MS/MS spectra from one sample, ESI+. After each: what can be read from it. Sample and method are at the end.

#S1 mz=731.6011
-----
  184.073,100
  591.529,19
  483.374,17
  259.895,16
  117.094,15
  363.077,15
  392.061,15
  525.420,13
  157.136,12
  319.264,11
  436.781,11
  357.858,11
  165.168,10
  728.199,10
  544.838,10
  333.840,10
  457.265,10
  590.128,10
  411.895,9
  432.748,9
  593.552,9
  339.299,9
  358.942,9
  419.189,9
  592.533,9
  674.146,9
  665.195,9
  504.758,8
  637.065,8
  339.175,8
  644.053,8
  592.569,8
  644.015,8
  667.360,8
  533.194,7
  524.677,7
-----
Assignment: Ion formula C41H84N2O6P+; adduct and structure open. This scan alone may not settle the call. It comes off at 7.2 min.

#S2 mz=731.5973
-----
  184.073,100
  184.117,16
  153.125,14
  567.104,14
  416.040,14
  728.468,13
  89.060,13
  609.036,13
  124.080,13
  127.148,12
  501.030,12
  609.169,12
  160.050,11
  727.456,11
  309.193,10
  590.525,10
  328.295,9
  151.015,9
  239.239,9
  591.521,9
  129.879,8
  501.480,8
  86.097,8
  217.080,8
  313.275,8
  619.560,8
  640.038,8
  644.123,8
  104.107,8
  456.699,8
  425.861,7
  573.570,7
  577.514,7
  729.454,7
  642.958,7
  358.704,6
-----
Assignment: Low-mass fragments fit 127.148 C9H19+, 104.107 C5H14NO+, 89.060 C4H9O2+, 86.097 C5H12N+. It comes off at 7.2 min.

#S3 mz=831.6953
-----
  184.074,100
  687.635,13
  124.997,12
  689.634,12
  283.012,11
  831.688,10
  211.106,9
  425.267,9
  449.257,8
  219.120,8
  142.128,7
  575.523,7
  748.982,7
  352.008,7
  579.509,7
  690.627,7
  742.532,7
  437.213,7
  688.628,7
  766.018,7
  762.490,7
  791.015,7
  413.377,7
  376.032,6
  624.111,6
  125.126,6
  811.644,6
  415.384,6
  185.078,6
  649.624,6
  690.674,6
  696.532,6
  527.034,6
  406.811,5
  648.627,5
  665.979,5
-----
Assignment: Best ion formula, uncertain: C47H96N2O7P+. Likely class: Glycerophospholipids. (p = 0.74). It comes off at 7.5 min.
Assigned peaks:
- 184.074: C5H15NO4P+
- 211.106: C10H15N2O3+
- 648.627: C42H82NO3+ (C5H14NO4P lost)
- 688.628: C44H82NO4+ (C3H14NO3P lost)
- 690.674: C45H88NO3+ (C2H8NO4P lost)
- 831.688: C47H96N2O7P+ (precursor)

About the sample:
MS platform: maXis
Run type: blank
Dataset: CF Strains ASM Media
